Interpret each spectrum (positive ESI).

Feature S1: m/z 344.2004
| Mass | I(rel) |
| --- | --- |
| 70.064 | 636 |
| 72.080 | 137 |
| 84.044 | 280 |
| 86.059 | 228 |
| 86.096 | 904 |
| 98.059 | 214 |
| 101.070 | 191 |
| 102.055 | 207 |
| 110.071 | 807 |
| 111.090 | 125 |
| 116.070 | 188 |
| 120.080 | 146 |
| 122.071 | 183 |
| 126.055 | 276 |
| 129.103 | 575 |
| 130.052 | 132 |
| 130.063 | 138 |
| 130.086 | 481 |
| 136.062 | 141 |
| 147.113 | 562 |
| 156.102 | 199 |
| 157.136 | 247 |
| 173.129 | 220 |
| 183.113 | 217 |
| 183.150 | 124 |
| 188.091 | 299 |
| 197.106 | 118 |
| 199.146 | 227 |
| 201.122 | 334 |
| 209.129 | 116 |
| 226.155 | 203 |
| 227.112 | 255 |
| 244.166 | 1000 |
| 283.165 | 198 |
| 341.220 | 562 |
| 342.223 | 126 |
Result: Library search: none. Formula candidates: C16H30N3O3S+ 0.15. By mass alone: 156.102 C8H14NO2+, 147.113 C6H15N2O2+, 129.103 C6H13N2O+, 126.055 C6H8NO2+, 122.071 C6H8N3+, 120.080 C8H10N+, 116.070 C5H10NO2+, 110.071 C5H8N3+, 102.055 C4H8NO2+, 86.096 C5H12N+, 84.044 C4H6NO+, 70.064 C4H8N+. Often a marker: 110.071 (histidine immonium), 86.096 (leucine or isoleucine immonium), 84.044 (glutamate or glutamine fragment); isomers are possible. RT 129 s.

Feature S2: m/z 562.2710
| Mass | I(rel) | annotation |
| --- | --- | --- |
| 70.063 | 94 |  |
| 72.081 | 139 | C4H10N+ |
| 86.096 | 417 | C5H12N+ |
| 104.054 | 107 |  |
| 136.075 | 109 | C8H10NO+ |
| 142.125 | 126 |  |
| 169.094 | 102 |  |
| 173.129 | 623 | C8H17N2O2+ |
| 183.147 | 138 |  |
| 185.094 | 203 | C11H11N3+• |
| 187.109 | 259 | C8H15N2O3+ |
| 187.144 | 435 | C9H19N2O2+ |
| 197.129 | 985 | C10H17N2O2+ |
| 201.122 | 314 |  |
| 203.103 | 463 | C8H15N2O4+ |
| 215.102 | 556 | C9H15N2O4+ |
| 215.139 | 597 | C10H19N2O3+ |
| 216.140 | 149 |  |
| 217.118 | 1000 | C9H17N2O4+ |
| 218.122 | 138 |  |
| 229.155 | 571 | C11H21N2O3+ |
| 231.098 | 442 | C9H15N2O5+ |
| 233.133 | 155 | C18H17+ |
| 245.079 | 91 |  |
| 245.112 | 287 | C8H15N5O4+• |
| 249.072 | 600 | C8H13N2O7+ |
| 279.090 | 194 | C20H11N2+ |
| 296.195 | 434 | C15H26N3O3+ |
| 316.150 | 91 | C13H22N3O6+ |
| 330.202 | 105 | C15H28N3O5+ |
| 348.140 | 384 | C13H22N3O8+ |
| 356.130 | 269 | C11H22N3O10+ |
| 360.195 | 123 |  |
| 429.235 | 165 |  |
| 441.216 | 96 | C16H33N4O10+ |
| 562.270 | 190 | precursor |
Result: Ion C23H40N5O11+, likely [M+H]+ of C23H39N5O11; structure open. (p = 0.71). RT 135 s.

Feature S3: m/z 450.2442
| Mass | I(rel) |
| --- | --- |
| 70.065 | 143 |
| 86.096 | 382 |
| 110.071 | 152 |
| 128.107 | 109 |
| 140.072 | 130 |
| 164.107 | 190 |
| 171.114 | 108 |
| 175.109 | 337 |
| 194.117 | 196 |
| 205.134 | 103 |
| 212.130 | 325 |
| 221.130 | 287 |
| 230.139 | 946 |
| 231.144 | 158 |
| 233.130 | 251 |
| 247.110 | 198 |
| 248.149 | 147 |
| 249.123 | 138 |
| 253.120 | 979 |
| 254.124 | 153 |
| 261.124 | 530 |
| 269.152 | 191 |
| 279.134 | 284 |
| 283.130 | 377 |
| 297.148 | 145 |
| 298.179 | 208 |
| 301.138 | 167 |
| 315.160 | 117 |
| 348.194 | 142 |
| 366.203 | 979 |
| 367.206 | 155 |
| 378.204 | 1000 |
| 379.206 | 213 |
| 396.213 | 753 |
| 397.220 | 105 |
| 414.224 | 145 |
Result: Likely magnesium adduct ion: MgC18H39N4O5Cl+. (p = 0.74). RT 139 s.

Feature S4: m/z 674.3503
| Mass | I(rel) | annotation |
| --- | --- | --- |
| 147.076 | 87 | C5H11N2O3+ |
| 233.128 | 109 | C13H17N2O2+ |
| 244.129 | 1000 |  |
| 245.132 | 112 |  |
| 261.123 | 66 | C14H17N2O3+ |
| 268.165 | 51 | C13H22N3O3+ |
| 504.246 | 248 | C24H34N5O7+ |
| 505.248 | 64 |  |
Result: Tentatively CC(N)C(=O)NC(C(=O)N1CCCC1C(=O)NC(Cc1ccc(O)cc1)C(=O)N1CCCC1C(=O)NC(CCC(N)=O)C(=O)O)C(C)C or a related isomer (C32H47N7O9, [M+H]+). (p = 0.51). RT 149 s.
Possible structures for C32H47N7O9 [M+H]+ (probability): 0.51 CC(N)C(=O)NC(C(=O)N1CCCC1C(=O)NC(Cc1ccc(O)cc1)C(=O)N1CCCC1C(=O)NC(CCC(N)=O)C(=O)O)C(C)C; 0.49 not listed

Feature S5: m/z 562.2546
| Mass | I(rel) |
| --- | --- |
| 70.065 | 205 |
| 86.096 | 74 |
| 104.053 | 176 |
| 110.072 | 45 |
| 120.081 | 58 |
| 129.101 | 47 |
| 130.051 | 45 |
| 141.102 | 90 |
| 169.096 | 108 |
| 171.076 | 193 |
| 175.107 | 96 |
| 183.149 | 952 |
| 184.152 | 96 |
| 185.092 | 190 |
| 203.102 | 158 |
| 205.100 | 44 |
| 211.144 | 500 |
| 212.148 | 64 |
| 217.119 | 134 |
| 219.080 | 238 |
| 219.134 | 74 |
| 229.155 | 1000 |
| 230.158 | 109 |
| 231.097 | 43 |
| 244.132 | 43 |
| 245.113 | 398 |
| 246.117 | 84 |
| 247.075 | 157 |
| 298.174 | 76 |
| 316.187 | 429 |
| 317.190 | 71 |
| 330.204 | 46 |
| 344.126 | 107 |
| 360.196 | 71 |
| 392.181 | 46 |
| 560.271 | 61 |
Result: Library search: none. No confident formula. By mass alone: 171.076 C7H11N2O3+, 141.102 C7H13N2O+, 120.081 C8H10N+, 86.096 C5H12N+, 70.065 C4H8N+. Often a marker: 70.065 (proline immonium); isomers are possible. RT 156 s.

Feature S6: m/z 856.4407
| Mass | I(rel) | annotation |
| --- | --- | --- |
| 186.124 | 84 | C8H16N3O2+ |
| 214.120 | 54 |  |
| 256.129 | 49 |  |
| 284.124 | 347 |  |
| 369.215 | 150 |  |
| 397.208 | 403 |  |
| 398.212 | 89 |  |
| 468.284 | 56 |  |
| 496.276 | 186 |  |
| 497.236 | 60 |  |
| 497.279 | 77 |  |
| 610.319 | 121 |  |
| 643.330 | 1000 |  |
| 644.333 | 313 |  |
| 645.338 | 63 |  |
| 709.387 | 93 |  |
| 856.440 | 374 | precursor |
Result: Ion C37H62N9O14+, likely [M+H]+ of C37H61N9O14; structure open. Likely class: Carboxylic acids and derivatives. (p = 0.85). RT 169 s.
Possible structures for C37H61N9O14 [M+H]+ (probability): 0.07 CCC(C)C(NC(=O)C(CCC(=O)O)NC(=O)CNC(=O)C1CCCN1C(=O)C(NC(=O)C(N)CC(N)=O)C(C)C)C(=O)NC(C(=O)NC(CCC(=O)O)C(=O)O)C(C)C (in silico); 0.04 CC(C)CC(NC(=O)C(CCC(=O)O)NC(=O)CNC(=O)C1CCCN1C(=O)C(NC(=O)C(N)CC(N)=O)C(C)C)C(=O)NC(C(=O)NC(CCC(=O)O)C(=O)O)C(C)C (in silico); 0.89 not listed

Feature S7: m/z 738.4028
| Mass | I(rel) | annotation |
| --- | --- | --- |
| 116.070 | 132 | C5H10NO2+ |
| 152.082 | 221 | C7H10N3O+ |
| 183.149 | 363 | C10H19N2O+ |
| 211.144 | 892 | C11H19N2O2+ |
| 229.154 | 121 | C11H21N2O3+ |
| 236.105 | 140 |  |
| 247.156 | 242 | C13H19N4O+ |
| 251.151 | 269 | C12H19N4O2+ |
| 254.113 | 142 |  |
| 264.099 | 167 |  |
| 265.166 | 214 |  |
| 272.125 | 135 |  |
| 275.150 | 324 | C14H19N4O2+ |
| 293.161 | 1000 |  |
| 294.164 | 124 |  |
| 326.207 | 783 |  |
| 327.211 | 167 |  |
| 349.187 | 261 |  |
| 359.172 | 154 | C18H23N4O4+ |
| 367.198 | 107 | C17H27N4O5+ |
| 377.182 | 497 |  |
| 378.186 | 114 |  |
| 385.209 | 145 |  |
| 395.193 | 201 |  |
| 413.204 | 278 |  |
| 439.294 | 159 |  |
| 503.298 | 222 |  |
| 576.351 | 260 | C28H46N7O6+ |
| 577.356 | 132 |  |
| 587.321 | 214 |  |
| 618.361 | 997 |  |
| 619.364 | 333 |  |
| 702.382 | 552 | C34H52N7O9+ (loss of 2 H2O) |
| 703.384 | 240 |  |
| 720.393 | 141 | C34H54N7O10+ (loss of H2O) |
| 738.404 | 571 | precursor |
Result: Ion C34H56N7O11+, likely [M+H]+ of C34H55N7O11; structure open. (p = 0.78). RT 185 s.

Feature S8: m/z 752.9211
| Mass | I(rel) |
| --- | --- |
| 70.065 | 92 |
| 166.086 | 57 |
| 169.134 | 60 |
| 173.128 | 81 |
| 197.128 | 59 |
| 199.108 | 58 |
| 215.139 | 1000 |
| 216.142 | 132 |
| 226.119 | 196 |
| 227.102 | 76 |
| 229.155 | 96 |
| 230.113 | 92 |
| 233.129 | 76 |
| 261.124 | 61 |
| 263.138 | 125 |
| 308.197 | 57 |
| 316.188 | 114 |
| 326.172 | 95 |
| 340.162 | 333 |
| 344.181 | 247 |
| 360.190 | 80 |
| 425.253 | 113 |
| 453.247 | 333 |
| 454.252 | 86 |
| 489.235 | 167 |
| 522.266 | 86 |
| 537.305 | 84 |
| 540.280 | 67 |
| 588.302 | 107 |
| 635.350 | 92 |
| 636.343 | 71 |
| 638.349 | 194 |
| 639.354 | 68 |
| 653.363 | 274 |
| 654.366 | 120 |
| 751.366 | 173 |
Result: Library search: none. No confident formula. By mass alone: 169.134 C9H17N2O+, 70.065 C4H8N+. RT 206 s.

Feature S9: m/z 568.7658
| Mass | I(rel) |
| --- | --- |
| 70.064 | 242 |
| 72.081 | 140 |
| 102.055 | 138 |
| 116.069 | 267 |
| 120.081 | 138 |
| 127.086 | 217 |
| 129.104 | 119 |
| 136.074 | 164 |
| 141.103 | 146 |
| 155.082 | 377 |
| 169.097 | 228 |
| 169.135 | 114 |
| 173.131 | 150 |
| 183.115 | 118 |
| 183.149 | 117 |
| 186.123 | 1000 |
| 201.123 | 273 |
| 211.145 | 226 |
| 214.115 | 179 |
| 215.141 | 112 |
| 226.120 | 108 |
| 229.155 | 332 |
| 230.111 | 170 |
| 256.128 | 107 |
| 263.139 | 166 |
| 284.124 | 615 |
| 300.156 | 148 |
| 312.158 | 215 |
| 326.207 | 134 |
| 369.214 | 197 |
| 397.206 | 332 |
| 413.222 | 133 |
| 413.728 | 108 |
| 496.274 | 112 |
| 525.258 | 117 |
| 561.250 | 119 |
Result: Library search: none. No confident formula. By mass alone: 169.097 C8H13N2O2+, 141.103 C7H13N2O+, 120.081 C8H10N+, 102.055 C4H8NO2+, 72.081 C4H10N+. RT 206 s.

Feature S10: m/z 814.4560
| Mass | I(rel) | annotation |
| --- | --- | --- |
| 147.076 | 45 | C5H11N2O3+ |
| 197.128 | 57 | C10H17N2O2+ |
| 229.155 | 53 | C11H21N2O3+ |
| 244.129 | 1000 |  |
| 245.132 | 113 |  |
| 255.173 | 79 |  |
| 311.198 | 66 |  |
| 339.194 | 45 |  |
| 352.223 | 53 |  |
| 436.248 | 65 |  |
| 440.250 | 154 |  |
| 451.296 | 50 | C28H39N2O3+ |
| 535.313 | 44 |  |
| 652.405 | 41 |  |
Result: Ion C37H64N7O13+, likely [M+H]+ of C37H63N7O13; structure open. (p = 0.77). RT 210 s.

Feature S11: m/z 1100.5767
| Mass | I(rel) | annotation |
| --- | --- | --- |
| 217.134 | 47 | C13H17N2O+ |
| 230.115 | 85 |  |
| 245.130 | 55 | C14H17N2O2+ |
| 263.139 | 39 | C14H19N2O3+ |
| 337.224 | 124 | C17H29N4O3+ |
| 360.192 | 51 |  |
| 365.219 | 214 |  |
| 366.223 | 42 |  |
| 440.252 | 43 |  |
| 577.298 | 32 |  |
| 594.324 | 701 |  |
| 595.328 | 229 |  |
| 596.331 | 47 |  |
| 609.340 | 92 |  |
| 838.445 | 245 |  |
| 839.449 | 96 |  |
| 840.455 | 35 |  |
| 871.471 | 114 |  |
| 872.474 | 49 |  |
| 1100.578 | 1000 | precursor |
Result: The ion is C55H78N11O13+. Likely class: Carboxylic acids and derivatives. (p = 0.98). RT 216 s.

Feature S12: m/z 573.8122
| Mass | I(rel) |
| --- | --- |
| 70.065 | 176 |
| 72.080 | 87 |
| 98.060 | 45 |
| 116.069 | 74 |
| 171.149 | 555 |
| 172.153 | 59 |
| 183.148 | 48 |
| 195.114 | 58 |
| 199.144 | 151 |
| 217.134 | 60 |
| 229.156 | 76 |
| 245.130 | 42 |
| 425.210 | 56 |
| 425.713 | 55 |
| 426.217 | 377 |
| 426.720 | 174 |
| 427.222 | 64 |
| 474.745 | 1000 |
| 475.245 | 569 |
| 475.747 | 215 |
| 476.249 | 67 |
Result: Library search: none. No confident formula. By mass alone: 171.149 C9H19N2O+, 72.080 C4H10N+, 70.065 C4H8N+. Often a marker: 70.065 (proline immonium); isomers are possible. RT 225 s.

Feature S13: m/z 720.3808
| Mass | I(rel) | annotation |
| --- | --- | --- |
| 213.161 | 91 |  |
| 229.156 | 77 | C11H21N2O3+ |
| 234.137 | 47 |  |
| 244.127 | 45 |  |
| 263.140 | 265 | C17H17N3+• |
| 264.141 | 54 |  |
| 297.181 | 54 | C15H25N2O4+ |
| 360.192 | 1000 | C19H26N3O4+ |
| 361.196 | 249 |  |
Result: Tentative composition C35H54N5O11+. (p = 0.53). RT 228 s.

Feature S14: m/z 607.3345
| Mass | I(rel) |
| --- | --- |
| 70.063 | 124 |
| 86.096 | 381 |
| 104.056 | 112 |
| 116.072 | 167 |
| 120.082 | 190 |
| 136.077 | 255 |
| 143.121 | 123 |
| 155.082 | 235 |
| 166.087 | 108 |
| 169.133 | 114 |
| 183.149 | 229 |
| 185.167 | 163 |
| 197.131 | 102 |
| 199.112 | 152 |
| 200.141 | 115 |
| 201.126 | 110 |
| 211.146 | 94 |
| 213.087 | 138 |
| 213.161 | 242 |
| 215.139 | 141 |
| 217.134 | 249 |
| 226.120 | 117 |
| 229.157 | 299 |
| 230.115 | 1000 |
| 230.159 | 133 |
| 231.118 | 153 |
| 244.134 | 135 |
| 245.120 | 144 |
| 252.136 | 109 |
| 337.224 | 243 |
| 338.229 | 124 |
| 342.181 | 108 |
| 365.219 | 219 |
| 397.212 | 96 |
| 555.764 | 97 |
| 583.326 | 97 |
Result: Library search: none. No confident formula. By mass alone: 86.096 C5H12N+. Often a marker: 86.096 (leucine or isoleucine immonium); isomers are possible. RT 229 s.

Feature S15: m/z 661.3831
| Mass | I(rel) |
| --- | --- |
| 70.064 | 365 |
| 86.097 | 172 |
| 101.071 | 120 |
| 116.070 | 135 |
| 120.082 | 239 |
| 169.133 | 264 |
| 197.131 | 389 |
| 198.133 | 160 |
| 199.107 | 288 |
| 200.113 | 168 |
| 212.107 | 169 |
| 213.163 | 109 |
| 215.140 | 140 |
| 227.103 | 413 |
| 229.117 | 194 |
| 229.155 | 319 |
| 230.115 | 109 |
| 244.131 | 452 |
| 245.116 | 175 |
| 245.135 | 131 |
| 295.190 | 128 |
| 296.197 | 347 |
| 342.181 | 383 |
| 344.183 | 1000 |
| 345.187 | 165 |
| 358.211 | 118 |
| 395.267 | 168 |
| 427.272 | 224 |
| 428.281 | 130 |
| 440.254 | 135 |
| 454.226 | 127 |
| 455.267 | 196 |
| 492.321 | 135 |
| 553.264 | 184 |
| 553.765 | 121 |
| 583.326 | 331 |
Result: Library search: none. No confident formula. By mass alone: 116.070 C5H10NO2+, 101.071 C4H9N2O+, 86.097 C5H12N+. Often a marker: 86.097 (leucine or isoleucine immonium); isomers are possible. RT 245 s.

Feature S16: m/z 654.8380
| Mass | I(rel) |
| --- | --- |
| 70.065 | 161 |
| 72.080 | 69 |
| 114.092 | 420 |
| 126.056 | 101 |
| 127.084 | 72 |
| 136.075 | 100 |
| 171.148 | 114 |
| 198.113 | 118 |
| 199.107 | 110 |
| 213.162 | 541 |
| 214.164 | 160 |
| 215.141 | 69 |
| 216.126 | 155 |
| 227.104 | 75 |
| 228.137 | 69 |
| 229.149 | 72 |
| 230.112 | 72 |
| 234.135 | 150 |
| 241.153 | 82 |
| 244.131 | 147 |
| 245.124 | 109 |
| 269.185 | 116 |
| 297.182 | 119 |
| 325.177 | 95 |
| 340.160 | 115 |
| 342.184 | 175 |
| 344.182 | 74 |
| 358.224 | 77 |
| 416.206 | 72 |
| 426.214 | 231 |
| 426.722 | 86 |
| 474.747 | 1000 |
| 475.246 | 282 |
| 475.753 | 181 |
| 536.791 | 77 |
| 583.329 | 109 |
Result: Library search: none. No confident formula. By mass alone: 114.092 C6H12NO+, 72.080 C4H10N+, 70.065 C4H8N+. Often a marker: 70.065 (proline immonium); isomers are possible. RT 263 s.

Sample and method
Acquired on: impact
Run details: medium: LB; run type: medium control; setting: static 24-well plate, 37 C; time: 72 h
Dataset: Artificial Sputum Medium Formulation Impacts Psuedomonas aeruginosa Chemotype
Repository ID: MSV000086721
